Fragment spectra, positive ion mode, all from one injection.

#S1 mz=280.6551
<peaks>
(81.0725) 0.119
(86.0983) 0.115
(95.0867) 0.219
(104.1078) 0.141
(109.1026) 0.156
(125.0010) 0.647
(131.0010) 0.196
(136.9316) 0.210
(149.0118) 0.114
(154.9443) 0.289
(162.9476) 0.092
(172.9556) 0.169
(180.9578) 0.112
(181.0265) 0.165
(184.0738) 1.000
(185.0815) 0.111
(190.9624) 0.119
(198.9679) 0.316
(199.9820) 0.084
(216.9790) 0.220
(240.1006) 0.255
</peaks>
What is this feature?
Reads as inorganic or metal-containing ion. A better scan would help confirm this. Estimated probability 0.76. RT = 427 s

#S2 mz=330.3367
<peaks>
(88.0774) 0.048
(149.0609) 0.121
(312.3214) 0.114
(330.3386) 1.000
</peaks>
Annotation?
The ion is C20H44NO2+. A better scan would help confirm this. RT = 431 s

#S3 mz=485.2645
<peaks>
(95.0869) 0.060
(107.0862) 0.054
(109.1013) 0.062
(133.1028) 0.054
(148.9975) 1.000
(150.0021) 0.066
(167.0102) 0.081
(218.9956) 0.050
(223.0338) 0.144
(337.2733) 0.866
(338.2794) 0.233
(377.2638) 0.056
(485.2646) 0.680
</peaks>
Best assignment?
[M+Na]+ of C23H43O7P; a weak lead is CCCCCC=CCC=CCCCCCCCC(=O)OCC(O)COP(=O)(O)OCC or something close to it. Estimated probability 0.52. RT = 450 s.
Peak formulas, by exact mass: m/z 485.2646 C23H43NaO7P+ (precursor); m/z 223.0338 C5H13NaO6P+; m/z 148.9975 C2H7NaO4P+; m/z 109.1013 C8H13+; m/z 107.0862 C8H11+
Chance of each structure for C23H43O7P [M+Na]+: CCCCCC=CCC=CCCCCCCCC(=O)OCC(O)COP(=O)(O)OCC, p=35%; CCCCCC=CCC=CCCCCCCCC(=O)OCC(O)COP(=O)(OC)OC (in silico), p=7%; none of these, p=58%

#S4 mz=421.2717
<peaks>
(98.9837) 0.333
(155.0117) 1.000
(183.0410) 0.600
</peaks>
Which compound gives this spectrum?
Ion formula probably C21H42O6P+. This ion alone may not settle the call. Estimated probability 0.89. RT = 474 s.
Peak formulas, by exact mass: m/z 155.0117 C3H8O5P+; m/z 98.9837 H4O4P+

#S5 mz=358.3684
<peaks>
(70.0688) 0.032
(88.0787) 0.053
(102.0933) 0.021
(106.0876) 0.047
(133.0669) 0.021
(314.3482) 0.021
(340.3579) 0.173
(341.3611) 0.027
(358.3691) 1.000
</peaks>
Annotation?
The ion is C22H48NO2+. A better scan would help confirm this. RT = 482 s

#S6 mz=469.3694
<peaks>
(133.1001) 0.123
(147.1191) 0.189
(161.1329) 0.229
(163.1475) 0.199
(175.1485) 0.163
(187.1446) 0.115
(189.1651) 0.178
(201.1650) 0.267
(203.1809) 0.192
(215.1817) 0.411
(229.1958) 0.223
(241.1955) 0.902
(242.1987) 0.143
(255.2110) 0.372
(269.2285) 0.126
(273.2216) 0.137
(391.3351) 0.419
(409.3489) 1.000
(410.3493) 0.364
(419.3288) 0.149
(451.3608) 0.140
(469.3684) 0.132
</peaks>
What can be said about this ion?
Likely formula C31H48O3 ([M+H]+, ion C31H49O3+). RT = 519 s

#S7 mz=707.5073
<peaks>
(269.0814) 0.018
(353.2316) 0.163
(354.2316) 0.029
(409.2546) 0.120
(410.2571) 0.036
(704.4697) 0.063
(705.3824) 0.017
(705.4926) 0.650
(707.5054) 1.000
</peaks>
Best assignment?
Ion formula probably C39H72NaO9+. RT = 545 s

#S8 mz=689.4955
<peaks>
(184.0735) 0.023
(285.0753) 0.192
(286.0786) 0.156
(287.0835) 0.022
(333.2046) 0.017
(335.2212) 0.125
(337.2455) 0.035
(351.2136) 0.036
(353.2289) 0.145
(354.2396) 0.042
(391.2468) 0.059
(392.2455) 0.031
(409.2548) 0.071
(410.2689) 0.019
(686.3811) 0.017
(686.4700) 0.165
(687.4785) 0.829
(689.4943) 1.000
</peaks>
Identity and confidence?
Ion formula probably C39H70NaO8+. A better scan would help confirm this. RT = 547 s

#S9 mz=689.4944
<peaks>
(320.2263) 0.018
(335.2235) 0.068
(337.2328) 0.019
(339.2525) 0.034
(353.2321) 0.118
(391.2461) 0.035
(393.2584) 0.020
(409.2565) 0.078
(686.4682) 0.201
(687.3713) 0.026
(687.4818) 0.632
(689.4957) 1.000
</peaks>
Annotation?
Ion formula probably C39H70NaO8+. A better scan would help confirm this. RT = 551 s

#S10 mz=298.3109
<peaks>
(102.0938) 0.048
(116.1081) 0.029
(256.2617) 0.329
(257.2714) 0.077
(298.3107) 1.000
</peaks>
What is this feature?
The ion is C19H40NO+. A better scan would help confirm this. RT = 558 s

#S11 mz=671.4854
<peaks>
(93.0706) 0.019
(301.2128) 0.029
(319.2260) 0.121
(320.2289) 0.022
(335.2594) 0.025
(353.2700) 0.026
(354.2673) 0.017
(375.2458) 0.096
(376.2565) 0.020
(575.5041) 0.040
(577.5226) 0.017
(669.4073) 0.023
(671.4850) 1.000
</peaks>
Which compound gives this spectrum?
Ion formula probably C39H68NaO7+. RT = 561 s.
Peak formulas, by exact mass: m/z 671.4850 C39H68NaO7+ (precursor); m/z 353.2700 C21H37O4+; m/z 335.2594 C21H35O3+; m/z 319.2260 C18H32NaO3+; m/z 93.0706 C7H9+

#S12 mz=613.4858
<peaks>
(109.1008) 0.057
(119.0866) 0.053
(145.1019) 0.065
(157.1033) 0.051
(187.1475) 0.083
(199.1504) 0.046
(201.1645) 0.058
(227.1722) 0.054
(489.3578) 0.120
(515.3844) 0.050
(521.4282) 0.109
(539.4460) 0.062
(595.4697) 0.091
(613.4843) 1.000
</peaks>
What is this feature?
Ion formula probably C39H65O5+. A better scan would help confirm this. Estimated probability 0.76. RT = 561 s.
Peak formulas, by exact mass: m/z 613.4843 C39H65O5+ (precursor); m/z 539.4460 C36H59O3+ (C3H6O2 lost); m/z 489.3578 C30H49O5+ (C9H16 lost); m/z 201.1645 C15H21+; m/z 187.1475 C14H19+; m/z 145.1019 C11H13+; m/z 119.0866 C9H11+; m/z 109.1008 C8H13+

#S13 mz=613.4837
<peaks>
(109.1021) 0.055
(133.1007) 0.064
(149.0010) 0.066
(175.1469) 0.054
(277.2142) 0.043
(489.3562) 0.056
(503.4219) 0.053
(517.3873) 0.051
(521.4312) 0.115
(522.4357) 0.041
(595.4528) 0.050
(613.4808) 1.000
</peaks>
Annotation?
Ion formula probably C39H65O5+. A better scan would help confirm this. RT = 562 s

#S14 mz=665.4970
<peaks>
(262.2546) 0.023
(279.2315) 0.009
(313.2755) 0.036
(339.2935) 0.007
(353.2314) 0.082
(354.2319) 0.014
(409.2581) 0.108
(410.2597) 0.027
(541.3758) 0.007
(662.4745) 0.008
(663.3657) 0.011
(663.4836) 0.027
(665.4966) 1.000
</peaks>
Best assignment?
Ion formula probably C37H70NaO8+. Estimated probability 0.77. RT = 567 s.
Peak formulas, by exact mass: m/z 665.4966 C37H70NaO8+ (precursor); m/z 409.2581 C21H38NaO6+; m/z 353.2314 C18H34NaO5+; m/z 313.2755 C19H37O3+; m/z 279.2315 C18H31O2+

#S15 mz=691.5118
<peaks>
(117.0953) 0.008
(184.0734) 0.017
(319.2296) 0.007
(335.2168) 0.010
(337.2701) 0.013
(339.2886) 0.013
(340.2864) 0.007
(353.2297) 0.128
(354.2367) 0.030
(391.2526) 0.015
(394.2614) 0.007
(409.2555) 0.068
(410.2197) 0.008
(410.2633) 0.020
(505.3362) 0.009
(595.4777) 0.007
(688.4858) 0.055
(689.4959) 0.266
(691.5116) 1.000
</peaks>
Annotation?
Ion formula probably C39H72NaO8+. A better scan would help confirm this. RT = 571 s

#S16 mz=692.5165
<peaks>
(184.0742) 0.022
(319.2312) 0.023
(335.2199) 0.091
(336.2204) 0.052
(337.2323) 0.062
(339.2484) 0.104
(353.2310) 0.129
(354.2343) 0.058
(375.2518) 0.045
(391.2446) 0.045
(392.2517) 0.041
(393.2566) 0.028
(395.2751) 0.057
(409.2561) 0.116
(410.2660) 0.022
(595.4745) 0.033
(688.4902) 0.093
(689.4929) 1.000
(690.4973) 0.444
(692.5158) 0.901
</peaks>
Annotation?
Ion formula probably C39H72NaO8+. What was isolated is the M+1 isotope of that ion. RT = 574 s

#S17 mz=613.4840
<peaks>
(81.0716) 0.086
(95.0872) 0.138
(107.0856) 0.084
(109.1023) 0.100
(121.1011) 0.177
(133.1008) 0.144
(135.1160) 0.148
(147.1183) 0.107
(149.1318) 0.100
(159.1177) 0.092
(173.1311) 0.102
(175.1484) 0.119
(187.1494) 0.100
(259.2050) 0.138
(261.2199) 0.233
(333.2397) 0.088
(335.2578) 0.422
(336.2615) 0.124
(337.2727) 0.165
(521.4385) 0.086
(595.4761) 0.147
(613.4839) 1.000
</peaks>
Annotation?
The ion is C39H65O5+. A better scan would help confirm this. RT = 579 s

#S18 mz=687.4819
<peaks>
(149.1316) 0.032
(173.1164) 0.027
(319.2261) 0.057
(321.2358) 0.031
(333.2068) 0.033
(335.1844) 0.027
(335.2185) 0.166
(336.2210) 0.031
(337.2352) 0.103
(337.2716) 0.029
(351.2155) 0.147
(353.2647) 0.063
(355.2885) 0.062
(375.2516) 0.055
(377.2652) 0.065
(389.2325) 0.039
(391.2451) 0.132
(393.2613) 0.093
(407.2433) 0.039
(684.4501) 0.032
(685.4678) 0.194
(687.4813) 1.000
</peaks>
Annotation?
Ion formula probably C39H68NaO8+. This ion alone may not settle the call. RT = 579 s

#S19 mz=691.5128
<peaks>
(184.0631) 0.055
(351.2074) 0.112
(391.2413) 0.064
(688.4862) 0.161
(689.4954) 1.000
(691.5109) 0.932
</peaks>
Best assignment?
Ion formula probably C39H72NaO8+. A better scan would help confirm this. RT = 581 s

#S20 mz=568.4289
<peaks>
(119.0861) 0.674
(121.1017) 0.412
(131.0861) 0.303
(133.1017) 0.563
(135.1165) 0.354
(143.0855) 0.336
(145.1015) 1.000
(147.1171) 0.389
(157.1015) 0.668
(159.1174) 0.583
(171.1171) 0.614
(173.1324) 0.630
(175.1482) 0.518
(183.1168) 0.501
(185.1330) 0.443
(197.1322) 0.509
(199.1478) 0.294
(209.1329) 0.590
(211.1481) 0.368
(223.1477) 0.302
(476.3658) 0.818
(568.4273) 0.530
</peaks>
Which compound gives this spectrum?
By mass alone: 173.1324 C13H17+, 171.1171 C13H15+, 159.1174 C12H15+, 157.1015 C12H13+, 147.1171 C11H15+, 145.1015 C11H13+, 143.0855 C11H11+, 135.1165 C10H15+, 133.1017 C10H13+, 131.0861 C10H11+, 121.1017 C9H13+, 119.0861 C9H11+. RT = 582 s

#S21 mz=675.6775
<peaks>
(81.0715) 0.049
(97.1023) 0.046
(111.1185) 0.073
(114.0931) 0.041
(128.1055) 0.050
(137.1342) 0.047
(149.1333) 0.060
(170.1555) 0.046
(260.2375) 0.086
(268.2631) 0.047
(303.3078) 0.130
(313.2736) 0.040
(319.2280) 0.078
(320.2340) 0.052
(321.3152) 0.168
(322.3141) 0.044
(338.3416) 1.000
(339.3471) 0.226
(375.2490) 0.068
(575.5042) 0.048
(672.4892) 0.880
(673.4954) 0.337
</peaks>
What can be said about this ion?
Ion formula probably C44H87N2O2+. This ion alone may not settle the call. RT = 587 s

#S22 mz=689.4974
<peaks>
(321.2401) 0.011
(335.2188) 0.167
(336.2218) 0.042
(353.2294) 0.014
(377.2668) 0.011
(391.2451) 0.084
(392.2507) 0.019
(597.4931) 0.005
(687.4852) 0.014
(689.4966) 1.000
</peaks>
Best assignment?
Likely formula C39H70O8 ([M+Na]+, ion C39H70NaO8+). Estimated probability 0.82. RT = 592 s.
Peak formulas, by exact mass: m/z 689.4966 C39H70NaO8+ (precursor); m/z 391.2451 C21H36NaO5+; m/z 377.2668 C21H38NaO4+; m/z 353.2294 C18H34NaO5+; m/z 335.2188 C18H32NaO4+; m/z 321.2401 C18H34NaO3+

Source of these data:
Source given for the study: food metagenome
Mass spectrometer: maXis
Study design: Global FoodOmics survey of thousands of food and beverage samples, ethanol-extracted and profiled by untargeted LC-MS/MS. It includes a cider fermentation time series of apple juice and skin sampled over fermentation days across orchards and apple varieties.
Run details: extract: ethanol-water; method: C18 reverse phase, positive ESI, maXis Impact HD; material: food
Data set: GFOP - Food - Plate1-26;28
